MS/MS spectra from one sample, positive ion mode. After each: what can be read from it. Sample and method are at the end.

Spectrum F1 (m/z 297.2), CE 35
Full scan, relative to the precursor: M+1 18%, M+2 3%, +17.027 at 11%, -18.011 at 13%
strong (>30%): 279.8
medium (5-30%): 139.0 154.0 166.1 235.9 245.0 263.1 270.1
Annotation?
Tentative composition C18H33O3+. A better scan would help confirm this. Elutes at 92.2 min.

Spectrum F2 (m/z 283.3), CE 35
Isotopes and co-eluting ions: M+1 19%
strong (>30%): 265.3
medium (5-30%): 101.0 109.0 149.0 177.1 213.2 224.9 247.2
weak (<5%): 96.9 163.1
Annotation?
Tentative composition C18H35O2+. A better scan would help confirm this. Elutes at 92.3 min.

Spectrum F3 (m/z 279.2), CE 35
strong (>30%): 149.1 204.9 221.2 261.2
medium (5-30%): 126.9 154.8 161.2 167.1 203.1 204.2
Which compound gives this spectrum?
Tentative composition C18H31O2+. This ion alone may not settle the call. Elutes at 92.5 min.

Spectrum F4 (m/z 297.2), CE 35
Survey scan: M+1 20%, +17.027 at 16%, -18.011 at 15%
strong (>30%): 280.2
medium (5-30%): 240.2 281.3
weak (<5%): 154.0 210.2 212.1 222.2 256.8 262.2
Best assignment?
Tentative composition C18H33O3+. A better scan would help confirm this. Elutes at 92.8 min.

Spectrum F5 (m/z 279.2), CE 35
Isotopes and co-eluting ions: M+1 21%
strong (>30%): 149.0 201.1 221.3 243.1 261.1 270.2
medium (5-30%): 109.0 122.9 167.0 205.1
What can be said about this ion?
Tentative composition C18H31O2+. This ion alone may not settle the call. Elutes at 92.8 min.

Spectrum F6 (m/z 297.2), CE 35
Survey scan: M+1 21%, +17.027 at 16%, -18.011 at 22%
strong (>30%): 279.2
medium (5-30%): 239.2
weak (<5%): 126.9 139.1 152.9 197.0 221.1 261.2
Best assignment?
Tentative composition C18H33O3+. A better scan would help confirm this. Elutes at 92.8 min.

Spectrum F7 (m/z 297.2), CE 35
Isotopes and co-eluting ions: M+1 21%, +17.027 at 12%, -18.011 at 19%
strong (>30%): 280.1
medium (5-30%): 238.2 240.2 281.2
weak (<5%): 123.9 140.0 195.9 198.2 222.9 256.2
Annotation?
Tentative composition C18H33O3+. A better scan would help confirm this. Elutes at 93.4 min.

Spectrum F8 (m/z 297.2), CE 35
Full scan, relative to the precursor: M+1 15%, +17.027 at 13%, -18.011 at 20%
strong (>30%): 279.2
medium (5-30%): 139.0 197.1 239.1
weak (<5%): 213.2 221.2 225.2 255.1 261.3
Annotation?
Composition C18H33O3+; not identified further. A better scan would help confirm this. Elutes at 93.7 min.

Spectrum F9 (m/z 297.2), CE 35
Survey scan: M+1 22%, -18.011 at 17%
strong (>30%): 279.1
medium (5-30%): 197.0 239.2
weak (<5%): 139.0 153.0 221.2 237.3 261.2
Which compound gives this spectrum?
Composition C18H33O3+; not identified further. A better scan would help confirm this. Elutes at 93.8 min.

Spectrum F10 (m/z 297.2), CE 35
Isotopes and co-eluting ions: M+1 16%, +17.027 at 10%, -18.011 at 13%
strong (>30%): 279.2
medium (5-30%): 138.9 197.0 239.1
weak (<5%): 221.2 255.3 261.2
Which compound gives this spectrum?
Composition C18H33O3+; not identified further. A better scan would help confirm this. Elutes at 94.1 min.

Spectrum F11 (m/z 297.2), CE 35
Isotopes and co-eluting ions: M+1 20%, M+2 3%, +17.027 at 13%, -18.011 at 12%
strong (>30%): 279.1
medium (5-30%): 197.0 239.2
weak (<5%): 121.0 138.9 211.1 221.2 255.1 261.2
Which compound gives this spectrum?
Composition C18H33O3+; not identified further. A better scan would help confirm this. Elutes at 94.2 min.

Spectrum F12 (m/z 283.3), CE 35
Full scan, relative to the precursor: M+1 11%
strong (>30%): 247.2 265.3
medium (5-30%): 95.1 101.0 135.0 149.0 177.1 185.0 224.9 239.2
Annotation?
Tentative composition C18H35O2+. A better scan would help confirm this. Elutes at 94.5 min.

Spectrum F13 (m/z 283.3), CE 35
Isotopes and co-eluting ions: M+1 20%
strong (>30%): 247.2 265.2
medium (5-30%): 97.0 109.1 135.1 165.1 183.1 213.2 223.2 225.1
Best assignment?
Tentative composition C18H35O2+. A better scan would help confirm this. Elutes at 94.5 min.

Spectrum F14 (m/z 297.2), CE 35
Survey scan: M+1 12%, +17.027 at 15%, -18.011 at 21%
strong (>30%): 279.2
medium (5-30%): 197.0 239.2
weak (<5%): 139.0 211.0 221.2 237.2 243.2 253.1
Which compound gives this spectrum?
Composition C18H33O3+; not identified further. A better scan would help confirm this. Elutes at 94.6 min.

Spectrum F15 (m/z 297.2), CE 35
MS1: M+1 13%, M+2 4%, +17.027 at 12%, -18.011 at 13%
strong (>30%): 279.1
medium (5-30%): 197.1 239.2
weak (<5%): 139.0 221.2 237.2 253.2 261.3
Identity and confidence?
Composition C18H33O3+; not identified further. A better scan would help confirm this. Elutes at 94.7 min.

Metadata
MS platform: LTQ-FT (Thermo Fisher Scientific)
This injection: blank or medium control
Title: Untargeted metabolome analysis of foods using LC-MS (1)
